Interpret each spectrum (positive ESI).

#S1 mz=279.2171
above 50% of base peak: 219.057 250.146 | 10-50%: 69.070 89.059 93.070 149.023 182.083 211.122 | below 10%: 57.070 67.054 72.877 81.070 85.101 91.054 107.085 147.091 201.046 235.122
Small ions: 147.091 C9H11N2+, 89.059 C4H9O2+, 85.101 C6H13+, 69.070 C5H9+, 67.054 C5H7+, 57.070 C4H9+. Often a marker: 89.059 (polyethylene glycol unit); isomers are possible. RT 7.8 min.

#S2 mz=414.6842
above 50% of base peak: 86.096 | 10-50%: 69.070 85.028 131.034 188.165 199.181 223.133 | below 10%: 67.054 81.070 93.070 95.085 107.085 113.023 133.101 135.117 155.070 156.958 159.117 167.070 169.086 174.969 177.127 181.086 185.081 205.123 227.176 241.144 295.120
Small ions: 159.117 C12H15+, 155.070 C8H11O3+, 133.101 C10H13+, 113.023 C5H5O3+, 95.085 C7H11+, 93.070 C7H9+, 86.096 C5H12N+, 85.028 C4H5O2+, 81.070 C6H9+, 69.070 C5H9+, 67.054 C5H7+. Often a marker: 86.096 (leucine or isoleucine immonium); isomers are possible. RT 7.9 min.

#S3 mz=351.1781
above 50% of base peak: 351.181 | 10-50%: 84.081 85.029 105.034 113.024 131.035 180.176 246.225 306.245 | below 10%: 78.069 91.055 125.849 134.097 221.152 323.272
Small ions: 134.097 C9H12N+, 85.029 C4H5O2+, 84.081 C5H10N+. Often a marker: 84.081 (lysine or pipecolate immonium); isomers are possible. RT 7.7 min.

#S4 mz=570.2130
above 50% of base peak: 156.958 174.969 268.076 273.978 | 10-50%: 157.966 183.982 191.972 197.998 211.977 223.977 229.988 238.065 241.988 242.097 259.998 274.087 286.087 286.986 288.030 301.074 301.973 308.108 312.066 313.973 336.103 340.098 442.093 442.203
Ranked ion formulas (unconfirmed): C25H36N3O10S+ 0.13. RT 7.8 min.

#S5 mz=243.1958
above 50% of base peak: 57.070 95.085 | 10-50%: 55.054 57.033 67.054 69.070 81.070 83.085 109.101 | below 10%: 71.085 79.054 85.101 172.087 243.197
A weak lead: MG 11:0, C14H28O4, [M+H-H2O]+. RT 7.8 min.
Peaks: m/z 243.197 C14H27O3+ precursor; m/z 109.101 C8H13+; m/z 95.085 C7H11+; m/z 85.101 C6H13+; m/z 83.085 C6H11+; m/z 81.070 C6H9+; m/z 79.054 C6H7+; m/z 71.085 C5H11+; m/z 69.070 C5H9+; m/z 67.054 C5H7+; m/z 57.070 C4H9+; m/z 57.033 C3H5O+; m/z 55.054 C4H7+

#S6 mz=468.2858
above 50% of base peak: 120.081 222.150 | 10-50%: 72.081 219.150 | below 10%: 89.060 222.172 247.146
Small ions: 120.081 C8H10N+, 72.081 C4H10N+. Often a marker: 120.081 (phenylalanine immonium); isomers are possible. RT 7.8 min.

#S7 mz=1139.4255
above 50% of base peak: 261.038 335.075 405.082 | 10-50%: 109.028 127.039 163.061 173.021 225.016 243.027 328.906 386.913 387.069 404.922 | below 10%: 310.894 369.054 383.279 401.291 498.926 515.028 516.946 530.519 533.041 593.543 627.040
Small ions: 127.039 C6H7O3+, 109.028 C6H5O2+. RT 7.9 min.

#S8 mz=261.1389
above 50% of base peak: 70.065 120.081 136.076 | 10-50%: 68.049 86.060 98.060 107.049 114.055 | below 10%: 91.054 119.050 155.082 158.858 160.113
Ion formula probably C18H17N2+. The call may need more than this one scan. RT 7.8 min.
Peaks: m/z 120.081 C8H10N+; m/z 91.054 C7H7+; m/z 70.065 C4H8N+; m/z 68.049 C4H6N+

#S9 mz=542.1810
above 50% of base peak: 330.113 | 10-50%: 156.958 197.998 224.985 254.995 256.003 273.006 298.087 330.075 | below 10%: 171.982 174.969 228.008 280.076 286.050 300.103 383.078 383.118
Ranked ion formulas (unconfirmed): C23H32N3O10S+ 0.24. RT 7.7 min.

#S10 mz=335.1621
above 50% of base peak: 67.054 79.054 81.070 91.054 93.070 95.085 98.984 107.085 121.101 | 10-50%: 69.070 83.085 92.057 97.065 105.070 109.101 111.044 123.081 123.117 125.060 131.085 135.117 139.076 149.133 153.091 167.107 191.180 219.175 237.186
Neutral losses: H3PO4 to 237.186. Small ions: 167.107 C10H15O2+, 149.133 C11H17+, 139.076 C8H11O2+, 135.117 C10H15+, 131.085 C10H11+, 125.060 C7H9O2+, 123.117 C9H15+, 123.081 C8H11O+, 121.101 C9H13+, 111.044 C6H7O2+, 109.101 C8H13+, 107.085 C8H11+, 105.070 C8H9+, 97.065 C6H9O+, 95.085 C7H11+, 93.070 C7H9+, 91.054 C7H7+, 83.085 C6H11+, 81.070 C6H9+, 79.054 C6H7+, 69.070 C5H9+, 67.054 C5H7+. Often a marker: 91.054 (benzyl or tropylium); isomers are possible. Ranked ion formulas (unconfirmed): C15H28O6P+ 0.40. RT 7.7 min.

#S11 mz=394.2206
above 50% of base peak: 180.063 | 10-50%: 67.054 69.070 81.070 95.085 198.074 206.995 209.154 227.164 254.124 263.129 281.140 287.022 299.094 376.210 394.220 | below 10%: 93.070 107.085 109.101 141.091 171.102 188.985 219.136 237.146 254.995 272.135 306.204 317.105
Neutral losses: H2O to 376.210. Small ions: 171.102 C9H15O3+, 141.091 C8H13O2+, 109.101 C8H13+, 107.085 C8H11+, 95.085 C7H11+, 93.070 C7H9+, 81.070 C6H9+, 69.070 C5H9+, 67.054 C5H7+. RT 7.7 min.

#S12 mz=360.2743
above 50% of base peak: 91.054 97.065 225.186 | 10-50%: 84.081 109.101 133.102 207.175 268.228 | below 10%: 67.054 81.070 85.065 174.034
Small ions: 133.102 C10H13+, 109.101 C8H13+, 97.065 C6H9O+, 91.054 C7H7+, 84.081 C5H10N+, 81.070 C6H9+, 67.054 C5H7+. Often a marker: 91.054 (benzyl or tropylium), 84.081 (lysine or pipecolate immonium); isomers are possible. RT 7.9 min.

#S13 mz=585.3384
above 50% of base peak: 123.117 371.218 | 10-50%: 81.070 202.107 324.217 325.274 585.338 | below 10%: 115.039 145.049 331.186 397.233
Small ions: 123.117 C9H15+, 115.039 C5H7O3+, 81.070 C6H9+. RT 7.9 min.

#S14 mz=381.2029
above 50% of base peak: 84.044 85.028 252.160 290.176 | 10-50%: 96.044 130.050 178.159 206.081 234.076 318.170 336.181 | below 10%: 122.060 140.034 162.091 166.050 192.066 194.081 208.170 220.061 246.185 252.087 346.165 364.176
Ion formula probably C19H29N2O6+. Class: Carboxylic acids and derivatives. RT 7.8 min.
Peaks: m/z 364.176 C19H26NO6+ (loss of NH3); m/z 346.165 C19H24NO5+ (loss of H2O + NH3); m/z 336.181 C18H26NO5+ (loss of CH3NO); m/z 318.170 C18H24NO4+ (loss of CH5NO2); m/z 290.176 C17H24NO3+ (loss of C2H5NO3); m/z 252.160 C14H22NO3+; m/z 252.087 C12H14NO5+; m/z 246.185 C16H24NO+; m/z 234.076 C12H12NO4+; m/z 220.061 C11H10NO4+; m/z 208.170 C13H22NO+; m/z 206.081 C11H12NO3+; m/z 194.081 C10H12NO3+; m/z 192.066 C10H10NO3+; m/z 178.159 C12H20N+; m/z 166.050 C8H8NO3+; m/z 162.091 C10H12NO+; m/z 140.034 C6H6NO3+; m/z 130.050 C5H8NO3+; m/z 122.060 C7H8NO+; m/z 96.044 C5H6NO+; m/z 85.028 C4H5O2+; m/z 84.044 C4H6NO+

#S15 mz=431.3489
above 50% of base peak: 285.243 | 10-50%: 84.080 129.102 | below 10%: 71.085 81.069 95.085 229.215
Ion formula probably C23H47N2O5+. RT 7.9 min.
Peaks: m/z 285.243 C17H33O3+; m/z 229.215 C14H29O2+; m/z 129.102 C6H13N2O+; m/z 95.085 C7H11+; m/z 84.080 C5H10N+; m/z 81.069 C6H9+; m/z 71.085 C5H11+
Possible structures for C23H46N2O5 [M+H]+ (probability): CCCCCCCCCCCCCC(=O)OCC(O)COC(=O)C(N)CCCCN, p=0.28; not listed, p=0.72

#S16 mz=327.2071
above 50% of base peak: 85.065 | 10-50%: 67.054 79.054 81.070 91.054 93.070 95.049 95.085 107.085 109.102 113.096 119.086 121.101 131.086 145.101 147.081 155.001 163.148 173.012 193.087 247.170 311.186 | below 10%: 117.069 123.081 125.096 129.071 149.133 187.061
Ion formula probably C20H27N2O2+. RT 7.9 min.
Peaks: m/z 247.170 C16H23O2+ (loss of C4H4N2); m/z 163.148 C12H19+; m/z 149.133 C11H17+; m/z 147.081 C10H11O+; m/z 145.101 C11H13+; m/z 131.086 C10H11+; m/z 129.071 C10H9+; m/z 125.096 C8H13O+; m/z 123.081 C8H11O+; m/z 121.101 C9H13+; m/z 119.086 C9H11+; m/z 117.069 C9H9+; m/z 113.096 C7H13O+; m/z 109.102 C8H13+; m/z 107.085 C8H11+; m/z 95.085 C7H11+; m/z 95.049 C6H7O+; m/z 93.070 C7H9+; m/z 91.054 C7H7+; m/z 85.065 C5H9O+; m/z 81.070 C6H9+; m/z 79.054 C6H7+; m/z 67.054 C5H7+

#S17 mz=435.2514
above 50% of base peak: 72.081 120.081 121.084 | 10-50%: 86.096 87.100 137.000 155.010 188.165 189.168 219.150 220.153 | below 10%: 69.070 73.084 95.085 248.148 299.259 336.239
Small ions: 120.081 C8H10N+, 86.096 C5H12N+, 72.081 C4H10N+. Often a marker: 120.081 (phenylalanine immonium), 86.096 (leucine or isoleucine immonium); isomers are possible. RT 7.7 min.

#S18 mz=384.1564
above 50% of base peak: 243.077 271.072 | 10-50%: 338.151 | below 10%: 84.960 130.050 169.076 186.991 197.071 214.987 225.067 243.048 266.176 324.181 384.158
Neutral losses: CH2O2 to 338.151. Small ions: 130.050 C5H8NO3+. RT 7.8 min.

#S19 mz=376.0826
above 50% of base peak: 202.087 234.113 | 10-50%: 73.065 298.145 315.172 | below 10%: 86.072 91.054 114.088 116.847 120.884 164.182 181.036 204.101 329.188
Small ions: 91.054 C7H7+, 73.065 C4H9O+. RT 7.9 min.

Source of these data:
Organism or sample type: Streptomyces coelicolor
Acquired on: Orbitrap ID-X
Run details: extract: butanol; method: Orbitrap ID-X LC-MS/MS
Title: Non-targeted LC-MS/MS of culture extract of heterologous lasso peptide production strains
